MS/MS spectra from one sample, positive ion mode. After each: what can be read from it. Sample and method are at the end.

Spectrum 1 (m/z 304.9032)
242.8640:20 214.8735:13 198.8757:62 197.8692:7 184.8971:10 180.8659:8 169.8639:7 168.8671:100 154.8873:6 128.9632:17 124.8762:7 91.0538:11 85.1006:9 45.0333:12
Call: Likely inorganic or metal-containing ion.

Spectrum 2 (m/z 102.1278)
102.1274:45[C6H16N+ (precursor)] 74.0961:54[C4H12N+] 72.0810:25[C4H10N+] 58.0651:100[C3H8N+] 57.0695:8[C4H9+] 46.0655:54[C2H8N+] 44.0497:7[C2H6N+] 41.0386:9[C3H5+]
Call: Likely Triethylamine, CCN(CC)CC (C6H15N, [M+H]+). Class: Organonitrogen compounds.
Possible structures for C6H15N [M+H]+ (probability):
  Triethylamine, CCN(CC)CC (80%)
  something else (20%)

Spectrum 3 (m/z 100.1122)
100.1117:27[C6H14N+ (precursor)] 83.0842:21 82.0639:8 72.9362:14 72.0814:61[C4H10N+] 71.9293:41 70.0658:9[C4H8N+] 58.0285:57 56.0578:6 55.0546:97[C4H7+] 45.0337:8 44.0498:100[C2H6N+] 44.0138:6 41.0387:7[C3H5+]
Call: Tentative composition C6H14N+. This spectrum alone may not be enough to confirm it.
Possible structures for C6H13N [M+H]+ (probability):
  CC1CCCCN1 (9%)
  Cyclohexylamine, NC1CCCCC1 (5%)
  something else (86%)

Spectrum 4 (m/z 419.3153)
312.8023:5 293.1693:8 213.8586:6 150.0274:9 149.0221:79[C8H5O3+] 126.9705:8 119.0607:10 86.1031:6 85.1017:45[C6H13+] 71.0856:100[C5H11+] 69.0679:5 64.9785:6 57.0700:40[C4H9+] 43.0548:21[C3H7+]
Call: Tentative composition C26H43O4+. This spectrum alone may not be enough to confirm it.

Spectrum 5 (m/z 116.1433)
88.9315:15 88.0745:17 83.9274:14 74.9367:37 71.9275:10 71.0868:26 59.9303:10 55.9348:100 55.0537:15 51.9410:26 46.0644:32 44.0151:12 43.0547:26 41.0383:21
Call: C7H18N+; most likely C7H17N as [M+H]+. No structure assigned. Much of the strong signal is not assigned to this ion.

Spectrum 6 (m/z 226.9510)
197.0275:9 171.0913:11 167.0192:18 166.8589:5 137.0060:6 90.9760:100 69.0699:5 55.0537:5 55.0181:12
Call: Unknown.

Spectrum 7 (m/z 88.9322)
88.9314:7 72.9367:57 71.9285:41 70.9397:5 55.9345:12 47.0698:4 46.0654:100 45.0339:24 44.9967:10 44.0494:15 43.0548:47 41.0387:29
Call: Likely iron adduct ion: FeHO2+.

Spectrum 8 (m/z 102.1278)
102.1274:60[C6H16N+ (precursor)] 74.0967:60[C4H12N+] 72.0804:29[C4H10N+] 58.0654:100[C3H8N+] 46.0655:57[C2H8N+] 44.0503:5[C2H6N+] 41.0385:9[C3H5+]
Call: Likely Triethylamine, CCN(CC)CC (C6H15N, [M+H]+). Class: Organonitrogen compounds.
Possible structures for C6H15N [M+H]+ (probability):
  Triethylamine, CCN(CC)CC (80%)
  something else (20%)

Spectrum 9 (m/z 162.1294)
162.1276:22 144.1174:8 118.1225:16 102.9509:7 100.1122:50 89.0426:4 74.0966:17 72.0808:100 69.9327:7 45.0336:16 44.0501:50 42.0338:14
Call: By mass alone: 100.1122 C6H14N+, 74.0966 C4H12N+, 72.0808 C4H10N+, 42.0338 C2H4N+.

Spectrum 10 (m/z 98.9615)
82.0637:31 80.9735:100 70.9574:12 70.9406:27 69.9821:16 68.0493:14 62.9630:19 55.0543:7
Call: Likely inorganic or metal-containing ion.

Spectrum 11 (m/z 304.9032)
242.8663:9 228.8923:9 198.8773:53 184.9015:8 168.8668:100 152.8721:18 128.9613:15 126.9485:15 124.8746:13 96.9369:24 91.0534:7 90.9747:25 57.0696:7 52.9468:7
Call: Likely inorganic or metal-containing ion.

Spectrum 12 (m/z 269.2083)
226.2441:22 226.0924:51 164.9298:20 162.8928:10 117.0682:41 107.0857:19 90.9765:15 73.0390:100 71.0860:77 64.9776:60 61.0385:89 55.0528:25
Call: By mass alone: 71.0860 C5H11+.

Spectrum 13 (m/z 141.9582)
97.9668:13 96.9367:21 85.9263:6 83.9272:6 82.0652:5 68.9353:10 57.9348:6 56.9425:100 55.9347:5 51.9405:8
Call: Likely inorganic or metal-containing ion.

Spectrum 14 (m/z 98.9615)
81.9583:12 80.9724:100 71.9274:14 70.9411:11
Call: Likely inorganic or metal-containing ion.

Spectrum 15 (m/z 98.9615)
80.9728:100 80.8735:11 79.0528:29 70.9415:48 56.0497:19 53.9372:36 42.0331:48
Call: Likely inorganic or metal-containing ion.

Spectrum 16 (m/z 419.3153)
345.2346:5 292.8184:7 281.8897:8 167.0330:25[C8H7O4+] 150.0270:13 149.0222:91[C8H5O3+] 148.0629:9 139.1124:11 127.1435:13 85.1017:55[C6H13+] 71.0851:100[C5H11+] 58.0720:8 57.0699:65[C4H9+] 43.0544:13[C3H7+]
Call: Tentative composition C26H43O4+. This spectrum alone may not be enough to confirm it.

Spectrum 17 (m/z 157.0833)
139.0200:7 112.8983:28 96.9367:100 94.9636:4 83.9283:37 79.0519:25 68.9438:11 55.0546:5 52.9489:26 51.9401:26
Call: Likely inorganic or metal-containing ion.

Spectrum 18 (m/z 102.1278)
102.1277:49[C6H16N+ (precursor)] 74.0964:48[C4H12N+] 72.0808:29[C4H10N+] 58.0651:100[C3H8N+] 57.0702:8[C4H9+] 46.0653:36[C2H8N+] 44.0493:8[C2H6N+] 41.0389:10[C3H5+]
Call: Likely Triethylamine, CCN(CC)CC (C6H15N, [M+H]+). Class: Organonitrogen compounds.
Possible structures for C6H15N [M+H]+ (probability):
  Triethylamine, CCN(CC)CC (80%)
  something else (20%)

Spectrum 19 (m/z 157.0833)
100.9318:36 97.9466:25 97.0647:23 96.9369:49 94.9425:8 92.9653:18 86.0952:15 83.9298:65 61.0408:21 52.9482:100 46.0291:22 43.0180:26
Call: Likely inorganic or metal-containing ion.

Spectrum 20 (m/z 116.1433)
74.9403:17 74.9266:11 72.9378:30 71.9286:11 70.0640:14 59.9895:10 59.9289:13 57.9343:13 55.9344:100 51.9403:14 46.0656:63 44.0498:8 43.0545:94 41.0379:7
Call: C7H18N+; most likely C7H17N as [M+H]+. No structure assigned. Much of the strong signal is not assigned to this ion.

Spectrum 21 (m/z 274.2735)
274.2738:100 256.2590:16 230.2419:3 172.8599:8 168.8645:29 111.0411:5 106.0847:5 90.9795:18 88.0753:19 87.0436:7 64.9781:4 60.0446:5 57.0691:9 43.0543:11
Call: Composition C16H36NO2+; not identified further.

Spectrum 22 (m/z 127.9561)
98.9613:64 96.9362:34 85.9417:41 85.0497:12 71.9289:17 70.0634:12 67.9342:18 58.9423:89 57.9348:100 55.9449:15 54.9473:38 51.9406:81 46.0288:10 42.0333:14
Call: Likely inorganic or metal-containing ion.

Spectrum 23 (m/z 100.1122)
100.1123:33[C6H14N+ (precursor)] 98.0586:12 83.0870:11 82.0647:8 72.9364:29 72.0803:18[C4H10N+] 71.9292:19 69.0327:20 58.0287:100 57.0564:8 55.0541:97[C4H7+] 44.0498:96[C2H6N+] 44.0132:5 41.0387:37[C3H5+]
Call: C6H14N+; most likely C6H13N as [M+H]+. No structure assigned.
Possible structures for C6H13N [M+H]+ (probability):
  CC1CCCCN1 (13%)
  Cyclohexylamine, NC1CCCCC1 (6%)
  2,5-dimethylpyrrolidine, CC1CCC(C)N1 (3%)
  something else (78%)

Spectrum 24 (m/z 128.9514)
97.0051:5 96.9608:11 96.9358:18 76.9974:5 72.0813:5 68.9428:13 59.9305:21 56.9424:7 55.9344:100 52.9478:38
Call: Likely inorganic or metal-containing ion.

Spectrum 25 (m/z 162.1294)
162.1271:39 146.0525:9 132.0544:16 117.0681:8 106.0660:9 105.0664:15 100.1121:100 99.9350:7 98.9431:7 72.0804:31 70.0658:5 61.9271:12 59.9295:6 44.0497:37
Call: By mass alone: 100.1121 C6H14N+, 72.0804 C4H10N+, 44.0497 C2H6N+.

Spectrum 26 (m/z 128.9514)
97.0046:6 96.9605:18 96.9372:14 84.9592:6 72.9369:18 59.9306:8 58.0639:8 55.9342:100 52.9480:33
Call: Likely inorganic or metal-containing ion.

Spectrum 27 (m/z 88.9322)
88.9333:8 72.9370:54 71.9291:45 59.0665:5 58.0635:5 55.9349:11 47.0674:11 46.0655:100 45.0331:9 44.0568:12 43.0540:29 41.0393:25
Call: Likely iron adduct ion: FeHO2+.

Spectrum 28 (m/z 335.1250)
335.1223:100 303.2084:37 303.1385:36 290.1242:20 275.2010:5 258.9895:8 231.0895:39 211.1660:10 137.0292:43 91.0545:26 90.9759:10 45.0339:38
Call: By mass alone: 91.0545 C7H7+, 45.0339 C2H5O+. Often a marker: 91.0545 (benzyl or tropylium); isomers are possible.

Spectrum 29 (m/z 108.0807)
108.0809:100[C7H10N+ (precursor)] 93.0668:3 93.0548:4 92.0487:11[C6H6N+] 91.0525:2 80.0504:7 79.0542:4[C6H7+] 67.0546:29[C5H7+] 66.0478:3 65.0388:17[C5H5+] 53.0394:4[C4H5+] 42.0348:4 41.0395:10 40.0308:2
Call: Tentative composition C7H10N+. This spectrum alone may not be enough to confirm it.

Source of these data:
Sample origin: Homo sapiens
MS platform: 6545 Q-TOF LC/MS
Title: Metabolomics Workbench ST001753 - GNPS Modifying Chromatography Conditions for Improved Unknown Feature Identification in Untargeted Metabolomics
Keywords: GNPS
Repository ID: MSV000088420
